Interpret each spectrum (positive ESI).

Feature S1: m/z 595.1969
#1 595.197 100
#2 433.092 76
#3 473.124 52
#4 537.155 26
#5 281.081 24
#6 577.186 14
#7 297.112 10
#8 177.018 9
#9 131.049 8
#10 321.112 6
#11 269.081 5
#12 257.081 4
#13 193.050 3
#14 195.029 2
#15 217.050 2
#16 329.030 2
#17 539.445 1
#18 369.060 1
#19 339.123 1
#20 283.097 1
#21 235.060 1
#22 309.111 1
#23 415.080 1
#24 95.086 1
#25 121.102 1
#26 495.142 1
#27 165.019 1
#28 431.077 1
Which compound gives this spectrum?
Best ion formula, uncertain: C35H31O9+. Confidence 0.78. RT 7.8 min.
Fragment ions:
- 131.049 = C9H7O+
- 177.018 = C9H5O4+
- 257.081 = C15H13O4+
- 269.081 = C16H13O4+
- 281.081 = C17H13O4+
- 297.112 = C18H17O4+
- 321.112 = C20H17O4+
- 433.092 = C24H17O8+
- 473.124 = C27H21O8+
- 537.155 = C32H25O8+
- 577.186 = C35H29O8+
- 595.197 = C35H31O9+ precursor

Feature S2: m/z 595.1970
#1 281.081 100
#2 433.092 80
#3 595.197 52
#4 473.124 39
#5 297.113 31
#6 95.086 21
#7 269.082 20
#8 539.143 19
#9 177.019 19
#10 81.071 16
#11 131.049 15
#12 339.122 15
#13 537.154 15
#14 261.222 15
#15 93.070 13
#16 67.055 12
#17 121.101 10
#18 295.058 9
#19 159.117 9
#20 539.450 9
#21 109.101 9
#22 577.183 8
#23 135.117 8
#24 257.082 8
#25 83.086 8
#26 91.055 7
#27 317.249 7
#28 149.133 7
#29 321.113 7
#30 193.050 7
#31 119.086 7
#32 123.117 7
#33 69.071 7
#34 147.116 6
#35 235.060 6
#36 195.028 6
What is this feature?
Best ion formula, uncertain: C35H31O9+. This scan alone may not settle the call. Confidence 0.76. RT 7.8 min.
Fragment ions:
- 67.055 = C5H7+
- 69.071 = C5H9+
- 81.071 = C6H9+
- 83.086 = C6H11+
- 91.055 = C7H7+
- 93.070 = C7H9+
- 95.086 = C7H11+
- 109.101 = C8H13+
- 119.086 = C9H11+
- 121.101 = C9H13+
- 123.117 = C9H15+
- 131.049 = C9H7O+
- 135.117 = C10H15+
- 147.116 = C11H15+
- 149.133 = C11H17+
- 159.117 = C12H15+
- 177.019 = C9H5O4+
- 193.050 = C10H9O4+
- 235.060 = C12H11O5+
- 257.082 = C15H13O4+
- 269.082 = C16H13O4+
- 281.081 = C17H13O4+
- 297.113 = C18H17O4+
- 321.113 = C20H17O4+
- 339.122 = C20H19O5+
- 433.092 = C24H17O8+
- 473.124 = C27H21O8+
- 537.154 = C32H25O8+
- 577.183 = C35H29O8+
- 595.197 = C35H31O9+ precursor

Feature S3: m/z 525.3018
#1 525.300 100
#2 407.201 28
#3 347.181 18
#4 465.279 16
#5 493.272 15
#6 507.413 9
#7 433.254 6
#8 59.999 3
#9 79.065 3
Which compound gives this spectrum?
Tentative formulas, best first: C35H41O4+ (82% of fragment height). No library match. RT 8.0 min.

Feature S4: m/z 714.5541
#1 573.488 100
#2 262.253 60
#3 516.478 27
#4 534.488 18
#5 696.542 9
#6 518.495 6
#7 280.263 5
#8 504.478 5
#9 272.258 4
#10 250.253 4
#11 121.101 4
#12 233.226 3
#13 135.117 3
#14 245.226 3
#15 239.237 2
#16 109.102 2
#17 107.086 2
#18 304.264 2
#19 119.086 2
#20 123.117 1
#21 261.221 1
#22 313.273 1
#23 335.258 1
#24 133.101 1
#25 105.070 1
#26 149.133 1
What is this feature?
Tentatively the lipid HexCer 34:2;O3 (C40H75NO9, [M+H]+). Confidence 0.61. RT 7.9 min.
Fragment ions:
- 262.253 = C18H32N+
- 272.258 = C16H34NO2+
- 280.263 = C18H34NO+
- 504.478 = C33H62NO2+
- 516.478 = C34H62NO2+
- 518.495 = C34H64NO2+
- 534.488 = C34H64NO3+
- 573.488 = C37H65O4+
- 696.542 = C40H74NO8+

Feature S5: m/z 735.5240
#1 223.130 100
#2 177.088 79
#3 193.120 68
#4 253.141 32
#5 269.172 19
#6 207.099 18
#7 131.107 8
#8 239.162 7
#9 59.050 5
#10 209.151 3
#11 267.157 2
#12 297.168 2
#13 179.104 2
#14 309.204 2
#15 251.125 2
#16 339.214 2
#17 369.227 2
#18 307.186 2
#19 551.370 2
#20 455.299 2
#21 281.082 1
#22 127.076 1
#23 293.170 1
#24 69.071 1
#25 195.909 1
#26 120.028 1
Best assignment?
C37H76NaO12+; most likely C37H76O12 as [M+Na]+. No structure assigned. This ion alone may not settle the call. Confidence 0.73. RT 7.9 min.
Fragment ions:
- 59.050 = C3H7O+
- 131.107 = C7H15O2+
- 239.162 = C12H24NaO3+
- 269.172 = C13H26NaO4+

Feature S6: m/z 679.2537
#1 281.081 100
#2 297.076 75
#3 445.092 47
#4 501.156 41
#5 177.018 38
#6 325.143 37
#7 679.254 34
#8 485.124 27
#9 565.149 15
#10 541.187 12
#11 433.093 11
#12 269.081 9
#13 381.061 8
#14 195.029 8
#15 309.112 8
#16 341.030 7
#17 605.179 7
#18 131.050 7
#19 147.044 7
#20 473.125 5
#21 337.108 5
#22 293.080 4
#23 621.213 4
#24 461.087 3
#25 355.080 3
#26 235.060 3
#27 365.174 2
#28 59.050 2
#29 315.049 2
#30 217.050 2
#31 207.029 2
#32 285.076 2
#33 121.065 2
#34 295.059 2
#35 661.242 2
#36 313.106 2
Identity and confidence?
Best ion formula, uncertain: C40H39O10+. Confidence 0.77. RT 7.9 min.
Fragment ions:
- 131.050 = C9H7O+
- 147.044 = C9H7O2+
- 177.018 = C9H5O4+
- 195.029 = C9H7O5+
- 269.081 = C16H13O4+
- 281.081 = C17H13O4+
- 293.080 = C18H13O4+
- 297.076 = C17H13O5+
- 309.112 = C19H17O4+
- 325.143 = C20H21O4+
- 337.108 = C20H17O5+
- 341.030 = C17H9O8+
- 381.061 = C20H13O8+
- 433.093 = C24H17O8+
- 445.092 = C25H17O8+
- 473.125 = C27H21O8+
- 485.124 = C28H21O8+
- 501.156 = C29H25O8+
- 541.187 = C32H29O8+
- 565.149 = C33H25O9+
- 605.179 = C36H29O9+
- 679.254 = C40H39O10+ precursor

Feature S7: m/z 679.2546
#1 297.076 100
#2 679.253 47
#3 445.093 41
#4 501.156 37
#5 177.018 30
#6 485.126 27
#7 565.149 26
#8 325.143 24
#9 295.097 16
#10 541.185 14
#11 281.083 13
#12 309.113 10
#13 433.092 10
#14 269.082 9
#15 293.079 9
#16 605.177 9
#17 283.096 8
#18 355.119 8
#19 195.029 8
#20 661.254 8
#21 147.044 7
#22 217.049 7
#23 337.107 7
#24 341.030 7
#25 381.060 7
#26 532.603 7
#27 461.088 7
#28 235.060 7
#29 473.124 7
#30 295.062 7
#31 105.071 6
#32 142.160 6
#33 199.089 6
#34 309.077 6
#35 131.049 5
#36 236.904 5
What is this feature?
Best ion formula, uncertain: C40H39O10+. Confidence 0.77. RT 7.9 min.
Fragment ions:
- 105.071 = C8H9+
- 131.049 = C9H7O+
- 147.044 = C9H7O2+
- 177.018 = C9H5O4+
- 195.029 = C9H7O5+
- 217.049 = C12H9O4+
- 235.060 = C12H11O5+
- 269.082 = C16H13O4+
- 283.096 = C17H15O4+
- 295.097 = C18H15O4+
- 297.076 = C17H13O5+
- 309.077 = C18H13O5+
- 309.113 = C19H17O4+
- 325.143 = C20H21O4+
- 337.107 = C20H17O5+
- 341.030 = C17H9O8+
- 355.119 = C20H19O6+
- 381.060 = C20H13O8+
- 433.092 = C24H17O8+
- 445.093 = C25H17O8+
- 461.088 = C25H17O9+
- 473.124 = C27H21O8+
- 485.126 = C28H21O8+
- 501.156 = C29H25O8+
- 541.185 = C32H29O8+
- 565.149 = C33H25O9+
- 679.253 = C40H39O10+ precursor

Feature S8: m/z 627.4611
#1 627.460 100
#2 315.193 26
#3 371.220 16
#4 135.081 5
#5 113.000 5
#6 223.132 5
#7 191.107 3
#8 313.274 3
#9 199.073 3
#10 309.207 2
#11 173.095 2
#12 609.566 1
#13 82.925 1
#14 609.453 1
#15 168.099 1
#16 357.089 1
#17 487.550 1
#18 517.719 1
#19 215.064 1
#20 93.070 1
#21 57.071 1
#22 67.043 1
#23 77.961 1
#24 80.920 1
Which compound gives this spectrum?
Best ion formula, uncertain: C37H64NaO6+. RT 7.9 min.
Fragment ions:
- 135.081 = C9H11O+
- 173.095 = C12H13O+
- 191.107 = C12H15O2+
- 199.073 = C11H12NaO2+
- 223.132 = C13H19O3+
- 309.207 = C18H29O4+
- 313.274 = C19H37O3+
- 315.193 = C18H28NaO3+
- 371.220 = C21H32NaO4+
- 627.460 = C37H64NaO6+ precursor

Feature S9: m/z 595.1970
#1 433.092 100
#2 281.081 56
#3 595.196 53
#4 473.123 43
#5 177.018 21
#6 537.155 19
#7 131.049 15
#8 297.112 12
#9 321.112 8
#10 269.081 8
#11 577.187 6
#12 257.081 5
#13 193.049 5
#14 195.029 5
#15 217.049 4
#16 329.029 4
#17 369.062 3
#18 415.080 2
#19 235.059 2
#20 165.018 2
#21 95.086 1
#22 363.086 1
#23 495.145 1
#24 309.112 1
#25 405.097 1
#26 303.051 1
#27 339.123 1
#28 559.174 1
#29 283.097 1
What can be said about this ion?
Best ion formula, uncertain: C35H31O9+. Confidence 0.78. RT 7.8 min.
Fragment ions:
- 131.049 = C9H7O+
- 177.018 = C9H5O4+
- 193.049 = C10H9O4+
- 195.029 = C9H7O5+
- 217.049 = C12H9O4+
- 257.081 = C15H13O4+
- 269.081 = C16H13O4+
- 281.081 = C17H13O4+
- 297.112 = C18H17O4+
- 321.112 = C20H17O4+
- 433.092 = C24H17O8+
- 473.123 = C27H21O8+
- 537.155 = C32H25O8+
- 577.187 = C35H29O8+
- 595.196 = C35H31O9+ precursor

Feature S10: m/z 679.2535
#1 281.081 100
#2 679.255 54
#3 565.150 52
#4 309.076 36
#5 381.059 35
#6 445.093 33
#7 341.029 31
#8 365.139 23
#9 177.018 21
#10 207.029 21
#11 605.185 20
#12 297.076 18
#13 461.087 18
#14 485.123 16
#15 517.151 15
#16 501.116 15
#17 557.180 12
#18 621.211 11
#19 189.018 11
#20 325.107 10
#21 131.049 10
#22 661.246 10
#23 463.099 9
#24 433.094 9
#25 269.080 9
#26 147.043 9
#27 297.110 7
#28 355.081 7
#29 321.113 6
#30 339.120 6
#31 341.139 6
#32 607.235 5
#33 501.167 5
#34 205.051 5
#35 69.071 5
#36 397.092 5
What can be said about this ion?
Best ion formula, uncertain: C40H39O10+. Confidence 0.77. RT 7.8 min.
Fragment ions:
- 69.071 = C5H9+
- 131.049 = C9H7O+
- 147.043 = C9H7O2+
- 177.018 = C9H5O4+
- 205.051 = C11H9O4+
- 207.029 = C10H7O5+
- 269.080 = C16H13O4+
- 281.081 = C17H13O4+
- 297.076 = C17H13O5+
- 309.076 = C18H13O5+
- 321.113 = C20H17O4+
- 325.107 = C19H17O5+
- 341.029 = C17H9O8+
- 341.139 = C20H21O5+
- 355.081 = C19H15O7+
- 365.139 = C22H21O5+
- 381.059 = C20H13O8+
- 397.092 = C21H17O8+
- 433.094 = C24H17O8+
- 445.093 = C25H17O8+
- 461.087 = C25H17O9+
- 485.123 = C28H21O8+
- 517.151 = C29H25O9+
- 557.180 = C32H29O9+
- 565.150 = C33H25O9+
- 607.235 = C37H35O8+
- 621.211 = C37H33O9+
- 661.246 = C40H37O9+
- 679.255 = C40H39O10+ precursor

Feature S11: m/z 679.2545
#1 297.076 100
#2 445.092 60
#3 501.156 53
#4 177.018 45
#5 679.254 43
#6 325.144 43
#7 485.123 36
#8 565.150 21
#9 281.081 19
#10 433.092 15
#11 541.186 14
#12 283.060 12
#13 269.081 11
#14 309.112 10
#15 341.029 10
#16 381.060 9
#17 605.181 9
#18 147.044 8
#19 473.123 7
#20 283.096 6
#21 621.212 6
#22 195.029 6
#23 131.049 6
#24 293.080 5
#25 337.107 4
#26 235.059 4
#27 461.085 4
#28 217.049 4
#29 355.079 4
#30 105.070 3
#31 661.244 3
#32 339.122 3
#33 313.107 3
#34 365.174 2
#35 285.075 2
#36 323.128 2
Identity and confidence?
Best ion formula, uncertain: C40H39O10+. Confidence 0.77. RT 7.9 min.
Fragment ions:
- 131.049 = C9H7O+
- 147.044 = C9H7O2+
- 177.018 = C9H5O4+
- 195.029 = C9H7O5+
- 235.059 = C12H11O5+
- 269.081 = C16H13O4+
- 281.081 = C17H13O4+
- 283.060 = C16H11O5+
- 283.096 = C17H15O4+
- 293.080 = C18H13O4+
- 297.076 = C17H13O5+
- 309.112 = C19H17O4+
- 325.144 = C20H21O4+
- 337.107 = C20H17O5+
- 341.029 = C17H9O8+
- 381.060 = C20H13O8+
- 433.092 = C24H17O8+
- 445.092 = C25H17O8+
- 473.123 = C27H21O8+
- 485.123 = C28H21O8+
- 501.156 = C29H25O8+
- 541.186 = C32H29O8+
- 565.150 = C33H25O9+
- 605.181 = C36H29O9+
- 621.212 = C37H33O9+
- 679.254 = C40H39O10+ precursor

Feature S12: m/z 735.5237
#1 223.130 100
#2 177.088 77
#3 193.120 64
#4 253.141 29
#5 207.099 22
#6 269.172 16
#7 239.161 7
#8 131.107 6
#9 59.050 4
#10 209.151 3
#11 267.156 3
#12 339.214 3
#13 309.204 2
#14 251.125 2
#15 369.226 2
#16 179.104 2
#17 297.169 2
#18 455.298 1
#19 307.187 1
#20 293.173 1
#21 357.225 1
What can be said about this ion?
Best ion formula, uncertain: C37H76NaO12+. This ion alone may not settle the call. Confidence 0.53. RT 7.9 min.
Fragment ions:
- 131.107 = C7H15O2+
- 239.161 = C12H24NaO3+
- 269.172 = C13H26NaO4+

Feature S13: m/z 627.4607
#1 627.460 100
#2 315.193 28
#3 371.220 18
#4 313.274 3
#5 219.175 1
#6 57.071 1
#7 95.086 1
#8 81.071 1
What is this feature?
Best ion formula, uncertain: C37H64NaO6+. RT 8.0 min.
Fragment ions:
- 313.274 = C19H37O3+
- 315.193 = C18H28NaO3+
- 371.220 = C21H32NaO4+
- 627.460 = C37H64NaO6+ precursor

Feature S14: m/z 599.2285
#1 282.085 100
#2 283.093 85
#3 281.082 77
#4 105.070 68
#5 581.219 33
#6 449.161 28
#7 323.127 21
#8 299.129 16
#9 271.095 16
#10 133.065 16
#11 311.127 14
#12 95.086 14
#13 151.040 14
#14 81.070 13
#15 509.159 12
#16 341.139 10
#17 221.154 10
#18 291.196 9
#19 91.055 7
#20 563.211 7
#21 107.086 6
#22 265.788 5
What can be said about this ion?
Losses from the precursor: H2O to 581.219. Tentative formulas, best first: C23H39N2O16+ (96% of fragment height). If C23H39N2O16+: fragments: 581.219 C23H37N2O15+, 563.211 C23H35N2O14+, 449.161 C14H29N2O14+, 341.139 C20H21O5+, 323.127 C20H19O4+, 311.127 C19H19O4+, 299.129 C18H19O4+, 291.196 C18H27O3+, 283.093 C12H15N2O6+, 281.082 C17H13O4+, 271.095 C16H15O4+, 221.154 C14H21O2+, 151.040 C8H7O3+, 133.065 C9H9O+, 107.086 C8H11+, 105.070 C8H9+, 95.086 C7H11+, 91.055 C7H7+, 81.070 C6H9+. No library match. RT 7.9 min.

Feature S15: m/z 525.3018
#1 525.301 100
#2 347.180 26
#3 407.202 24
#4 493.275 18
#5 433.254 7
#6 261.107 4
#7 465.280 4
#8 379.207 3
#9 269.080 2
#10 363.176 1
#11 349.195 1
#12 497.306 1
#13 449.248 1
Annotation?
Losses from the precursor: CH4O to 493.275, C2H4O2 to 465.280. Tentative formulas, best first: C23H45N2O11+ (97% of fragment height). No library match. RT 7.9 min.

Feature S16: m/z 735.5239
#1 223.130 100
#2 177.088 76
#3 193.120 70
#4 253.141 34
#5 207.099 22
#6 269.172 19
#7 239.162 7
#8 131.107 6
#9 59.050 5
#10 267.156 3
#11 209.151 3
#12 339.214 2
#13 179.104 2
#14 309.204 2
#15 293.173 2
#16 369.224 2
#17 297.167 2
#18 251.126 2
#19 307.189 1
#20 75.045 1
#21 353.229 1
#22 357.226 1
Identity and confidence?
Low-mass fragments fit 131.107 C7H15O2+. Tentative formulas, best first: C37H76NaO12+ (97% of fragment height). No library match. RT 7.9 min.

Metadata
Sample origin: Glycyrrhiza glabra
Instrument: Orbitrap Fusion
Sample: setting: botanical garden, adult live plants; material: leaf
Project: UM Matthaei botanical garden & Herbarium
